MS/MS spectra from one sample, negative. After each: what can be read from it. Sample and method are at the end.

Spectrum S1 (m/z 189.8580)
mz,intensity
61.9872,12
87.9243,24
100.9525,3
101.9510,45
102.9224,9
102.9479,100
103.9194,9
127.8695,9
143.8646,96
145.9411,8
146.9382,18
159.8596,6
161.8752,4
Reads as inorganic or metal-containing ion. Confidence 0.80. It comes off at 1054 s. Collision energy 30.

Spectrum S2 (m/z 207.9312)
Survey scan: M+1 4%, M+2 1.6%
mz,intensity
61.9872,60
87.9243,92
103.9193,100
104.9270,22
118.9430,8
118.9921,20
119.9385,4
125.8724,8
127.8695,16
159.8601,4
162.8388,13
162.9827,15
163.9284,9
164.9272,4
Reads as inorganic or metal-containing ion. Confidence 0.80. It comes off at 1053 s. Collision energy 30.

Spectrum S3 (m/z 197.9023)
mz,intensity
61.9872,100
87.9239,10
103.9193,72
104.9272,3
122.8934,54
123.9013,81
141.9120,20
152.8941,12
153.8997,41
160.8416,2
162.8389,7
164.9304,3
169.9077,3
Reads as inorganic or metal-containing ion. Confidence 0.80. The spectrum may be mixed. It comes off at 1051 s. Collision energy 30.

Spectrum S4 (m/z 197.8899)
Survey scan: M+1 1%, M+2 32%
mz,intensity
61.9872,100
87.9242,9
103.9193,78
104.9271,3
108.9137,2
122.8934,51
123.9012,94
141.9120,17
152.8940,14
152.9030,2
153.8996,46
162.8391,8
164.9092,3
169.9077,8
Reads as inorganic or metal-containing ion. Confidence 0.80. It comes off at 1060 s. Collision energy 30.

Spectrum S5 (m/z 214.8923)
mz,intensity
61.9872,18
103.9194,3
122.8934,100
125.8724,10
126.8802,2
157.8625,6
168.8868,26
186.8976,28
Reads as inorganic or metal-containing ion. Confidence 0.80. The spectrum may be mixed. It comes off at 1058 s. Collision energy 30.

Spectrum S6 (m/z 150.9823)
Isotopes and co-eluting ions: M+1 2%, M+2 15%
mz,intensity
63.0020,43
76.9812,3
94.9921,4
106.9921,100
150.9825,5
Tentative composition C2H3N2O4S-. Confidence 0.64. It comes off at 1048 s. Collision energy 30.

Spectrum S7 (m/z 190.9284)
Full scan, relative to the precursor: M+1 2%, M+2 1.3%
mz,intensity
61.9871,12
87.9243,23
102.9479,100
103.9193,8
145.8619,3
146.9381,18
Reads as inorganic or metal-containing ion. Confidence 0.80. It comes off at 1056 s. Collision energy 30.

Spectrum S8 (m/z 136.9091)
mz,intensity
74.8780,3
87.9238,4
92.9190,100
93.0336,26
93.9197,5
Reads as inorganic or metal-containing ion. This scan alone may not settle the call. Confidence 0.78. It comes off at 1063 s. Collision energy 30.

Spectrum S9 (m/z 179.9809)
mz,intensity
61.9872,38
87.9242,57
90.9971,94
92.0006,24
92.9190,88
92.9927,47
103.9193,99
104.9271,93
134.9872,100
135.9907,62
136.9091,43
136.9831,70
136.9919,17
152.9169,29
Reads as inorganic or metal-containing ion. Confidence 0.80. The spectrum may be mixed. It comes off at 1058 s. Collision energy 30.

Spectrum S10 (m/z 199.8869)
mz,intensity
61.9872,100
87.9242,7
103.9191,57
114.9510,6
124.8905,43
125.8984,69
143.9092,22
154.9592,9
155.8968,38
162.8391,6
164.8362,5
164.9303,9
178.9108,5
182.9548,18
Reads as inorganic or metal-containing ion. Confidence 0.80. The spectrum may be mixed. It comes off at 1052 s. Collision energy 30.

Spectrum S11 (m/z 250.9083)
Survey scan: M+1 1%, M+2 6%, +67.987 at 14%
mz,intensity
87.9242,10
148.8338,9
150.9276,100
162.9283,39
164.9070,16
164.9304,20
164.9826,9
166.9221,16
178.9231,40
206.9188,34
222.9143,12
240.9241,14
Reads as inorganic or metal-containing ion. Confidence 0.80. It comes off at 1052 s. Collision energy 30.

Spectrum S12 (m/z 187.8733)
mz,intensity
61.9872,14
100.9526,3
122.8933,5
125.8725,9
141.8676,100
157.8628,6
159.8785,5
Reads as inorganic or metal-containing ion. Confidence 0.80. The spectrum may be mixed. It comes off at 1063 s. Collision energy 30.

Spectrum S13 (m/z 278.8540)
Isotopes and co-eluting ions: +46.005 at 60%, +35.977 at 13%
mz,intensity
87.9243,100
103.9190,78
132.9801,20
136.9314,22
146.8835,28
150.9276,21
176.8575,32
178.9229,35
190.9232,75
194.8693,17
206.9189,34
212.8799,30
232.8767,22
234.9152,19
Reads as inorganic or metal-containing ion. Confidence 0.80. It comes off at 1053 s. Collision energy 30.

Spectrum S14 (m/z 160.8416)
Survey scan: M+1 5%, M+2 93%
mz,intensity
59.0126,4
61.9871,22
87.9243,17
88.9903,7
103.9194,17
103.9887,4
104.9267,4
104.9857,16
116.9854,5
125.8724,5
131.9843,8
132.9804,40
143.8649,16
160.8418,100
Reads as inorganic or metal-containing ion. Confidence 0.80. It comes off at 1062 s. Collision energy 30.

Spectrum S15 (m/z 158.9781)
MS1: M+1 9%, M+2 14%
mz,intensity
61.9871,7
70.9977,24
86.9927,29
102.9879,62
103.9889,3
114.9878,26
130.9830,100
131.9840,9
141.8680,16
Precursor loses CO to 130.9830, CO2 to 114.9878. No formula scored well. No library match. It comes off at 1059 s. Collision energy 30.

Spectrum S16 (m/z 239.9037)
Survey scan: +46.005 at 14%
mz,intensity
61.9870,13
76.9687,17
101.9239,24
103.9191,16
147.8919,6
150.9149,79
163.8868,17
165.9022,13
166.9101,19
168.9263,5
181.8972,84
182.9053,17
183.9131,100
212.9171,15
Reads as inorganic or metal-containing ion. Confidence 0.80. It comes off at 1057 s. Collision energy 30.

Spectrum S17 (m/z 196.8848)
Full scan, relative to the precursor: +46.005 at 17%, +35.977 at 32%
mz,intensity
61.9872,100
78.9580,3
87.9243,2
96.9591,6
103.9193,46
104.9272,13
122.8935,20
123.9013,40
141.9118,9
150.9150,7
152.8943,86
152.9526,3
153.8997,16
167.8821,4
Reads as inorganic or metal-containing ion. Confidence 0.80. It comes off at 1052 s. Collision energy 30.

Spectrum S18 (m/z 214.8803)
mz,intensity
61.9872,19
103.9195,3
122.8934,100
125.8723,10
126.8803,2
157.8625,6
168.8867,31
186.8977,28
Reads as inorganic or metal-containing ion. Confidence 0.80. It comes off at 1049 s. Collision energy 30.

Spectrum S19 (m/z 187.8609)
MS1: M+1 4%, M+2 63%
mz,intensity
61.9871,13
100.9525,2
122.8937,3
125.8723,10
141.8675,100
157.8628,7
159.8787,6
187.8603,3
Reads as inorganic or metal-containing ion. Confidence 0.80. It comes off at 1052 s. Collision energy 30.

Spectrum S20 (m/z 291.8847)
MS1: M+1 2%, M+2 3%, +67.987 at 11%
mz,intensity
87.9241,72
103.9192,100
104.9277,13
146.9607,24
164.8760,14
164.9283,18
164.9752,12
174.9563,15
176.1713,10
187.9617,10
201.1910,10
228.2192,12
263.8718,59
Reads as inorganic or metal-containing ion. Confidence 0.80. It comes off at 1054 s. Collision energy 30.

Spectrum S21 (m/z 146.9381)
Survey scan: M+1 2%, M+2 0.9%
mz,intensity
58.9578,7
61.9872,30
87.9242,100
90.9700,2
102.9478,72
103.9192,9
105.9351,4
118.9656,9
Reads as inorganic or metal-containing ion. Confidence 0.80. It comes off at 1044 s. Collision energy 30.

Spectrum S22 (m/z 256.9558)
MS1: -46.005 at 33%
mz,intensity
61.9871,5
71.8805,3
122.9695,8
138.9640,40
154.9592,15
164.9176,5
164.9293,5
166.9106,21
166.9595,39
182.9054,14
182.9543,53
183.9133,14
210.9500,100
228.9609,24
Reads as inorganic or metal-containing ion. Confidence 0.80. It comes off at 1058 s. Collision energy 30.

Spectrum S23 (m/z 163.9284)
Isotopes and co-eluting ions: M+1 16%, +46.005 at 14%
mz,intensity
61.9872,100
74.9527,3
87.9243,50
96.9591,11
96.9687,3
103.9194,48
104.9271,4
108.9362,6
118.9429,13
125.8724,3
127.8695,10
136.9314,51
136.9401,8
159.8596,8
Reads as inorganic or metal-containing ion. Confidence 0.80. It comes off at 1063 s. Collision energy 30.

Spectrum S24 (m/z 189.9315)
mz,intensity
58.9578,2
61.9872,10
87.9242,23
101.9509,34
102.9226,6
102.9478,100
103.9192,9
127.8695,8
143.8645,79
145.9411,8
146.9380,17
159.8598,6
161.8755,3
Reads as inorganic or metal-containing ion. Confidence 0.80. The spectrum may be mixed. It comes off at 1051 s. Collision energy 30.

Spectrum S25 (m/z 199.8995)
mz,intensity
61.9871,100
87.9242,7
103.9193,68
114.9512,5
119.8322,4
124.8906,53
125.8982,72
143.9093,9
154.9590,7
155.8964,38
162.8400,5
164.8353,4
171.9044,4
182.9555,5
Reads as inorganic or metal-containing ion. Confidence 0.80. The spectrum may be mixed. It comes off at 1045 s. Collision energy 30.

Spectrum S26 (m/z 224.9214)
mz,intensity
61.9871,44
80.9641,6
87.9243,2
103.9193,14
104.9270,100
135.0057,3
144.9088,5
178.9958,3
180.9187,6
Reads as inorganic or metal-containing ion. Confidence 0.80. The spectrum may be mixed. It comes off at 1054 s. Collision energy 30.

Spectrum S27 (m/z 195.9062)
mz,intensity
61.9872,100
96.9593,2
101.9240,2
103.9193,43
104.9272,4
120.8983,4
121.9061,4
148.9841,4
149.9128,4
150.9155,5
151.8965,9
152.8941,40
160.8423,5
Reads as inorganic or metal-containing ion. Confidence 0.80. The spectrum may be mixed. It comes off at 1055 s. Collision energy 30.

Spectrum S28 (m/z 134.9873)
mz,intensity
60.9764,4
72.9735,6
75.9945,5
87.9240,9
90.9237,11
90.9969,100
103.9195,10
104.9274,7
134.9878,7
Tentative composition C2H3N2O3S-. This scan alone may not settle the call. Confidence 0.83. It comes off at 1047 s. Collision energy 30.
Fragment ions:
  m/z 134.9878 C2H3N2O3S- (precursor)
  m/z 60.9764 CHOS-

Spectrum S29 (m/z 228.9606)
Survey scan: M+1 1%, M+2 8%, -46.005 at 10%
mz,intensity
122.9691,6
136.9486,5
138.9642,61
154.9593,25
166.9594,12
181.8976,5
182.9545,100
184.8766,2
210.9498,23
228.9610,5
Reads as inorganic or metal-containing ion. Confidence 0.80. It comes off at 1062 s. Collision energy 30.

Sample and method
Organism or sample type: Homo sapiens
Mass spectrometer: Thermo Q Exactive Orbitrap
Method: negative mode, reversed phase
Material: cultured cells
Strain: 5637 bladder cancer cell line
Time: 24 h
This injection: sample source: T24 cells; treatment: Hypoxia plus glucose restriction
Study: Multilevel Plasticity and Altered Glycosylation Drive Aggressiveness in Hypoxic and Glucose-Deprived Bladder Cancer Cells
